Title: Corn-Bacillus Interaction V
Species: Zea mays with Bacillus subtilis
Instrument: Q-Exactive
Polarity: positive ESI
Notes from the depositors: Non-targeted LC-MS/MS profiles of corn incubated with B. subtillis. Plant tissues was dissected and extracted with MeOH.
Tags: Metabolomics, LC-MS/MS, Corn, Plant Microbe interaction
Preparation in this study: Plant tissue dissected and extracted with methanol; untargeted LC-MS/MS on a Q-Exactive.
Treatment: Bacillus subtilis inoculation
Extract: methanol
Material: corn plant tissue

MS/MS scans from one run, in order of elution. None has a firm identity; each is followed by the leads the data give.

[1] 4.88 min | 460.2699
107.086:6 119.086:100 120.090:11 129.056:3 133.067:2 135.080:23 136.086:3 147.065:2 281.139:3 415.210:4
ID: C26H38NO6+; most likely C26H34O6 as [M+NH4]+. No structure assigned. A better scan would help confirm this. (p = 0.70).
Peak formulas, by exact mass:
  135.080 C9H11O+
  119.086 C9H11+
  107.086 C8H11+

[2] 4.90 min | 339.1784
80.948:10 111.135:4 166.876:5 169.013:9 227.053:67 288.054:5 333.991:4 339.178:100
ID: Ion formula probably C16H28NaO6+. A better scan would help confirm this. (p = 0.79).
Peak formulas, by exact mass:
  339.178 C16H28NaO6+ (precursor)
  227.053 C8H12NaO6+

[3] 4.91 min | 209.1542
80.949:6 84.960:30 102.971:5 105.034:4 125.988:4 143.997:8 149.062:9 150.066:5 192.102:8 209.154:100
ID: No formula scored well. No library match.

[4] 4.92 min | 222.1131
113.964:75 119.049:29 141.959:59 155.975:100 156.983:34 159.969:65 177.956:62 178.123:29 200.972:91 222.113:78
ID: Ion formula probably C12H16NO3+. The call may need more than this one scan. Much of the strong signal is not assigned to this ion.

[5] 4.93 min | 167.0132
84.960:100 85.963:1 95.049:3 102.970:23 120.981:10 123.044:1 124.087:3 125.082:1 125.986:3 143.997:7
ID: Likely inorganic or metal-containing ion. (p = 0.80)

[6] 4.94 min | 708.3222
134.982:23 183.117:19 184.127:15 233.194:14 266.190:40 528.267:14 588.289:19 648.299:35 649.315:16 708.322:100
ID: Precursor loses C2H4O2 to 648.299. No formula scored well. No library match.

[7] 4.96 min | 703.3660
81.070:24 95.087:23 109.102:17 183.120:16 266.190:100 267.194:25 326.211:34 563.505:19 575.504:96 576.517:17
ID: No formula scored well. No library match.

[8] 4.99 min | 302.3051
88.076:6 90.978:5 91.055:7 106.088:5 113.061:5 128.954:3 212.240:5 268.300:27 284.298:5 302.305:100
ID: Ion formula C18H40NO2+; adduct and structure open. A better scan would help confirm this.
